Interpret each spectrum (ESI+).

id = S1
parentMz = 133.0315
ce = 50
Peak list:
42.024   7
44.979   38 = CHS+ (C4H8O2 lost)
57.033   17 = C3H5O+ (C2H4OS lost)
61.011   96 = C2H5S+ (C3H4O2 lost)
85.029   11 = C4H5O2+ (CH4S lost)
87.026   100 = C4H7S+ (CH2O2 lost)
87.099   41
91.054   45
104.062   10
105.070   10
133.032   32 = C5H9O2S+ (precursor)
//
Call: Ion C5H9O2S+, likely [M+H]+ of C5H8O2S; structure open. Confidence 0.70. The spectrum may be mixed. Retention time: 0.7 min.
Chance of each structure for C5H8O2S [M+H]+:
  3-methylsulfanyloxolan-2-one, CSC1CCOC1=O 0.18
  none of these 0.82

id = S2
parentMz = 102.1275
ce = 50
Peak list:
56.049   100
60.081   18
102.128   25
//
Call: Ion C6H16N+, likely [M+H]+ of C6H15N; structure open. The spectrum may be mixed. Retention time: 0.7 min.

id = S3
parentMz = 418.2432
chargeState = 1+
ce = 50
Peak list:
64.028   31
66.011   28
107.059   31
175.112   41 = C12H15O+
203.107   100 = C13H15O2+
263.126   39
//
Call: Ion C20H36NO8+, likely [M+NH4]+ of C20H32O8; structure open. A better scan would help confirm this. Confidence 0.78. Retention time: 0.7 min.

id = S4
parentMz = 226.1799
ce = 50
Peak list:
55.054   23 = C4H7+
67.054   43 = C5H7+
69.070   22 = C5H9+
70.065   60 = C4H8N+
79.054   30 = C6H7+
81.070   41 = C6H9+
83.085   13 = C6H11+
84.081   18 = C5H10N+
93.070   33 = C7H9+
95.086   39 = C7H11+
100.043   13
107.086   29 = C8H11+
121.102   13
125.071   70
131.086   18 = C10H11+ (C3H13NO2 lost)
154.074   14
173.132   15 = C13H17+ (2 H2O + NH3 lost)
195.880   10
209.129   100
//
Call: Best ion formula, uncertain: C13H24NO2+. Confidence 0.65. Retention time: 0.7 min.

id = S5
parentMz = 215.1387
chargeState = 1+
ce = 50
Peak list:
70.065   100 = C4H8N+
215.139   3 = C10H19N2O3+ (precursor)
//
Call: [M+H]+ of C10H18N2O3; probably H-Pro-Val-OH, CC(C)C(NC(=O)C1CCCN1)C(=O)O or a near isomer. Class: Carboxylic acids and derivatives. Confidence 0.77. Retention time: 0.7 min.
Chance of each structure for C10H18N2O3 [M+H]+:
  H-Pro-Val-OH, CC(C)C(NC(=O)C1CCCN1)C(=O)O 0.77
  none of these 0.23

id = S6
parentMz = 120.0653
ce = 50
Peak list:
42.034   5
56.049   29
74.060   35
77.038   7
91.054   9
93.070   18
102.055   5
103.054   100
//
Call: Ion formula C4H10NO3+; adduct and structure open. Retention time: 0.7 min.

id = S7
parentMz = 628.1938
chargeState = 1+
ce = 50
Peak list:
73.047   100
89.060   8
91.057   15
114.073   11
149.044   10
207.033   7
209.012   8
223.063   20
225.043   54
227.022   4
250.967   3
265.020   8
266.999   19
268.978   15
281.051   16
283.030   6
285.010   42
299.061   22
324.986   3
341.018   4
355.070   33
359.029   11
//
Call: By mass alone: 149.044 C5H9O5+, 89.060 C4H9O2+. Retention time: 0.8 min.

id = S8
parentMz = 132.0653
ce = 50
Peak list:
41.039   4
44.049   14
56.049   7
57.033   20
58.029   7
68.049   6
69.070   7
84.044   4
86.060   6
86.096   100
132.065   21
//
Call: Ion formula C5H10NO3+; adduct and structure open. Much of the strong signal is not assigned to this ion. The spectrum may be mixed. Retention time: 0.8 min.

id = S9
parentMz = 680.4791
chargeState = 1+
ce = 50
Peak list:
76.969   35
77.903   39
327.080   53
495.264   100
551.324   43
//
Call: Ion formula C42H67NO4P+; adduct and structure open. This ion alone may not settle the call. Retention time: 0.8 min.

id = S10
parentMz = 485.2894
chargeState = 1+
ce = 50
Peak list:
91.054   64 = C7H7+ benzyl/tropylium
104.062   5
105.070   14 = C8H9+
133.101   100 = C10H13+
//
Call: [M+H]+ of C29H40O6, probably CCCc1ccc(C2OC(C(O)CO)C3OC(c4ccc(CCC)cc4)OC(CCC)C3O2)cc1. Class: Benzene and substituted derivatives. Confidence 0.87. Retention time: 0.8 min.
Chance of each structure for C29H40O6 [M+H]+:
  CCCc1ccc(C2OC(C(O)CO)C3OC(c4ccc(CCC)cc4)OC(CCC)C3O2)cc1 0.87
  none of these 0.13

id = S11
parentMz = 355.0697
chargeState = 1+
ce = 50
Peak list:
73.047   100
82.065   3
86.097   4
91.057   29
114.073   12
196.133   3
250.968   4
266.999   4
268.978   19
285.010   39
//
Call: Reads as siloxane background ion. Confidence 0.95. Retention time: 0.8 min.

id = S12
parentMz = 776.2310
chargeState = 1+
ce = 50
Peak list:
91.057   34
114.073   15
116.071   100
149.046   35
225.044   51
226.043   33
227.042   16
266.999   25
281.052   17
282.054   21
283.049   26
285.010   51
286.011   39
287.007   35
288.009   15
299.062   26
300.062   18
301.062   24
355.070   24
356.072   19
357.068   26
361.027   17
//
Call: By mass alone: 149.046 C6H5N4O+, 116.071 C5H10NO2+. Retention time: 0.8 min.

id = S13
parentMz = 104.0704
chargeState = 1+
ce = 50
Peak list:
56.049   100 = C3H6N+ (CH4O2 lost)
57.033   8 = C3H5O+ (CH5NO lost)
58.065   15 = C3H8N+ (CH2O2 lost)
61.011   67
104.071   7 = C4H10NO2+ (precursor)
//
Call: Ion C4H10NO2+, likely [M+H]+ of C4H9NO2; structure open. Confidence 0.86. Retention time: 0.8 min.
Chance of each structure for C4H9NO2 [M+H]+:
  (3-aminooxetan-3-yl)methanol, NC1(CO)COC1 0.11
  none of these 0.89

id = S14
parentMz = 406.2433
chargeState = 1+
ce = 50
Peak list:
90.121   34
149.132   38 = C11H17+
177.127   64 = C12H17O+
187.798   32
205.123   100 = C13H17O2+
265.145   38
//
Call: Ion C19H36NO8+, likely [M+NH4]+ of C19H32O8; structure open. A better scan would help confirm this. Confidence 0.71. Retention time: 0.8 min.

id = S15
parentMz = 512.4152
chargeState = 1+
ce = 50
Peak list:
55.054   9 = C4H7+
57.070   56 = C4H9+
71.085   39 = C5H11+
73.065   9 = C4H9O+
75.012   8
85.101   22 = C6H13+
89.060   100 = C4H9O2+
133.086   28 = C6H13O3+
//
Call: [M+NH4]+ of C26H54O8; a weak lead is Dodecylheptaglycol, CCCCCCCCCCCCOCCOCCOCCOCCOCCOCCOCCO or something close to it. Class: Organooxygen compounds. Confidence 0.54. Retention time: 0.8 min.
Chance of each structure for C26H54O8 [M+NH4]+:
  Dodecylheptaglycol, CCCCCCCCCCCCOCCOCCOCCOCCOCCOCCOCCO 0.54
  none of these 0.46

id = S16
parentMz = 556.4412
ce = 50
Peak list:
69.069   10 = C5H9+
69.933   8
71.085   31 = C5H11+
73.047   10
73.065   11 = C4H9O+
85.101   17 = C6H13+
89.060   100 = C4H9O2+
133.086   21 = C6H13O3+
283.267   9
297.874   8
//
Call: [M+NH4]+ of C28H58O9; probably Octaethylene glycol monododecyl ether, CCCCCCCCCCCCOCCOCCOCCOCCOCCOCCOCCOCCO or a near isomer. Class: Organooxygen compounds. Confidence 0.72. Retention time: 0.8 min.
Chance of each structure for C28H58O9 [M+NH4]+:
  Octaethylene glycol monododecyl ether, CCCCCCCCCCCCOCCOCCOCCOCCOCCOCCOCCOCCO 0.72
  none of these 0.28

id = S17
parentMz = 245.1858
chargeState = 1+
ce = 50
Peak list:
67.054   8 = C5H7+
69.070   10 = C5H9+
70.065   15 = C4H8N+
81.070   6 = C6H9+
86.096   100 = C5H12N+
91.054   6 = C7H7+
93.070   5 = C7H9+
98.060   5 = C5H8NO+
105.070   7 = C8H9+
120.081   5 = C8H10N+
125.071   6 = C6H9N2O+
133.101   5 = C10H13+
143.086   7
181.098   8
//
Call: [M+H]+ of C12H24N2O3; a weak lead is H-Leu-Ile-OH, CCC(C)C(NC(=O)C(N)CC(C)C)C(=O)O or something close to it. Class: Carboxylic acids and derivatives. Confidence 0.55. Retention time: 0.8 min.

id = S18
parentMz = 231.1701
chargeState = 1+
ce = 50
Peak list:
55.054   20 = C4H7+
69.070   11 = C5H9+
70.065   3
72.081   100 = C4H10N+
86.096   95 = C5H12N+
//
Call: [M+H]+ of C11H22N2O3; a weak lead is ValylIsoleucine, CCC(C)C(NC(=O)C(N)C(C)C)C(=O)O or something close to it. Class: Carboxylic acids and derivatives. Confidence 0.55. Retention time: 0.8 min.

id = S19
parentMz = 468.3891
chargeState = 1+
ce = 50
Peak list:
55.054   27 = C4H7+
57.034   15 = C3H5O+
57.070   68 = C4H9+
67.054   22 = C5H7+
69.070   32 = C5H9+
70.065   100
71.068   26
71.085   53 = C5H11+
81.070   32 = C6H9+
83.085   20 = C6H11+
89.060   100
96.080   64
97.084   31
98.097   47
109.102   14
112.112   40
133.087   22
209.165   20
210.168   21
229.155   23
230.158   19
268.808   12
//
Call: Ion formula C24H54NO7+; adduct and structure open. Class: Organooxygen compounds. A better scan would help confirm this. Confidence 0.91. Retention time: 0.8 min.

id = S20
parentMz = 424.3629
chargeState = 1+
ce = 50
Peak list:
57.070   47 = C4H9+
70.065   100
71.085   39 = C5H11+
86.096   18
89.060   79
97.028   35 = C5H5O2+
132.081   29
166.086   74
168.103   18
265.156   15
380.834   14
//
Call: Best ion formula, uncertain: C22H50NO6+. Class: Organooxygen compounds. A better scan would help confirm this. Confidence 0.81. Retention time: 0.8 min.

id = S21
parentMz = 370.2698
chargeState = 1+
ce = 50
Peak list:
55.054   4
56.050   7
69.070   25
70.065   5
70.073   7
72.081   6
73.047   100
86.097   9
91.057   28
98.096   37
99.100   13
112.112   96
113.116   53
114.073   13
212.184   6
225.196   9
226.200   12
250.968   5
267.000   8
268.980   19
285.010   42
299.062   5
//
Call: Ion formula C19H36N3O4+; adduct and structure open. A better scan would help confirm this. Much of the strong signal is not assigned to this ion. Retention time: 0.8 min.

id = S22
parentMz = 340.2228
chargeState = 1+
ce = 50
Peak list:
55.054   19 = C4H7+
56.050   16 = C3H6N+
67.054   12 = C5H7+
69.070   22 = C5H9+
70.065   15 = C4H8N+
72.081   11 = C4H10N+
82.065   63 = C5H8N+
83.068   32
86.096   28 = C5H12N+
98.097   9 = C6H12N+
109.101   12 = C8H13+
114.055   29 = C5H8NO2+
124.112   9 = C8H14N+
139.087   10 = C7H11N2O+
153.139   21 = C9H17N2+
154.123   45 = C9H16NO+
154.142   18
171.149   13 = C9H19N2O+
181.134   82 = C10H17N2O+
182.118   41 = C10H16NO2+
182.137   100
196.134   10 = C11H18NO2+
//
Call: Ion C17H30N3O4+, likely [M+H]+ of C17H29N3O4; structure open. A better scan would help confirm this. Confidence 0.90. Retention time: 0.8 min.

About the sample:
Acquired on: Thermo Orbitrap Exploris 240
Sample: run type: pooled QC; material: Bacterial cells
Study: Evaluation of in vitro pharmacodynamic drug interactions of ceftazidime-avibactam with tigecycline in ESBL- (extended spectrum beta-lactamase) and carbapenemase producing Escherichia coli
